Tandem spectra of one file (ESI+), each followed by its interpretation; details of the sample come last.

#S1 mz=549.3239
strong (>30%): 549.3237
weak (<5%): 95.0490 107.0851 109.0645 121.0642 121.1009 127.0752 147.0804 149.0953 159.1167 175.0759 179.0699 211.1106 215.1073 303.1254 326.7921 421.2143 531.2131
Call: Likely formula C25H50O11 ([M+Na]+, ion C25H50NaO11+). Another ion of the same compound would help confirm this. (p = 0.92). Retention 6.3 min.
Peak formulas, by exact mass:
  m/z 95.0490 C6H7O+
  m/z 107.0851 C8H11+
  m/z 109.0645 C7H9O+
  m/z 121.0642 C8H9O+
  m/z 121.1009 C9H13+
  m/z 127.0752 C7H11O2+
  m/z 147.0804 C10H11O+
  m/z 149.0953 C10H13O+
  m/z 159.1167 C12H15+
  m/z 179.0699 C10H11O3+
  m/z 211.1106 C15H15O+
  m/z 549.3237 C25H50NaO11+ precursor

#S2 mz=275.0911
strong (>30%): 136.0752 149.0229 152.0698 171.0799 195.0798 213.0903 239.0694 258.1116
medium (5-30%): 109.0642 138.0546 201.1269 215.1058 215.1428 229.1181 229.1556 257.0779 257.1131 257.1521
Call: Mass differences fit 2 H2O to 239.0694. By mass alone: 152.0698 C8H10NO2+, 138.0546 C7H8NO2+, 136.0752 C8H10NO+, 109.0642 C7H9O+. Often a marker: 136.0752 (tyrosine immonium); isomers are possible. Retention 6.3 min.

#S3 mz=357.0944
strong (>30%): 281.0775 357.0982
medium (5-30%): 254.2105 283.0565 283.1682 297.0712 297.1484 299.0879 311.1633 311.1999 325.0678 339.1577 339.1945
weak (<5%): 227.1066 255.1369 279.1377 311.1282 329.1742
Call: Mass differences fit CH4O to 325.0678, C2H4O2 to 297.0712. Ranked ion formulas (unconfirmed): C12H22O10P+ (38% of fragment height). Retention 6.3 min.

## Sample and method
Source given for the study: environmental samples
Mass spectrometer: LTQ Orbitrap Elite
This injection: extract: PPL solid-phase extraction; latitude and longitude as deposited: 32.87 N, 117.26 W; material: seawater or river water; method: LC-MS/MS positive mode, LTQ Orbitrap Elite; setting: pier ocean water
Project: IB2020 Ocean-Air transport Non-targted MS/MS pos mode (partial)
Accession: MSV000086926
